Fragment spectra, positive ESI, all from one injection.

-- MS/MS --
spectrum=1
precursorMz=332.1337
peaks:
(67.055 2)
(69.034 6) (C4H5O+)
(85.029 8) (C4H5O2+)
(97.029 2)
(106.065 4) (C7H8N+)
(108.081 100) (C7H10N+)
(123.068 4)
(124.076 14) (C7H10NO+)
(134.060 8) (C8H8NO+ loss of C6H14O7)
(136.076 14) (C8H10NO+ loss of C6H12O7)
(152.070 71) (C8H10NO2+ loss of C6H12O6)
(154.086 2)
(170.081 8) (C8H12NO3+ loss of C6H10O5)
(314.123 39) (C14H20NO7+ loss of H2O)
(332.134 71) (precursor)
Call: Tentatively Pyridoxine + O-Hex, Cc1ncc(COC2OC(CO)C(O)C(O)C2O)c(CO)c1O or a related isomer (C14H21NO8, [M+H]+). Likely class: Pyridines and derivatives. Confidence 0.68.
Possible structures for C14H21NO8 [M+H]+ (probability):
  Pyridoxine + O-Hex, Cc1ncc(COC2OC(CO)C(O)C(O)C2O)c(CO)c1O, p=24%
  Cc1ncc(COCC2OC(O)C(O)C(O)C2O)c(CO)c1O, p=6%
  Cc1ncc(COC2(CO)OC(CO)C(O)C2O)c(CO)c1O, p=4%
  something else, p=66%

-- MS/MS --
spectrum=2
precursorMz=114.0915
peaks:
(55.055 2) (C4H7+ loss of C2H5NO)
(59.037 3)
(68.050 2) (C4H6N+ loss of C2H6O)
(69.071 11) (C5H9+ loss of CH3NO)
(70.066 4) (C4H8N+ loss of C2H4O)
(72.081 3) (C4H10N+ loss of C2H2O)
(72.938 16)
(73.077 3)
(74.048 14)
(74.061 2) (C3H8NO+ loss of C3H4)
(79.055 13) (C6H7+ loss of H2O + NH3)
(86.061 2) (C4H8NO+ loss of C2H4)
(87.056 3)
(90.948 4)
(96.081 8) (C6H10N+ loss of H2O)
(97.065 4) (C6H9O+ loss of NH3)
(97.076 2)
(114.092 100) (precursor)
Call: Composition C6H12NO+; not identified further. Confidence 0.99.
Possible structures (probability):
  Caprolactam, OC1=NCCCCC1 as [M+H]+, p=11%
  Leucine, CC(C)CC(N)C(=O)O as [M+H-H2O]+, p=5%
  something else, p=84%

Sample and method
MS platform: Q Exactive Orbitrap
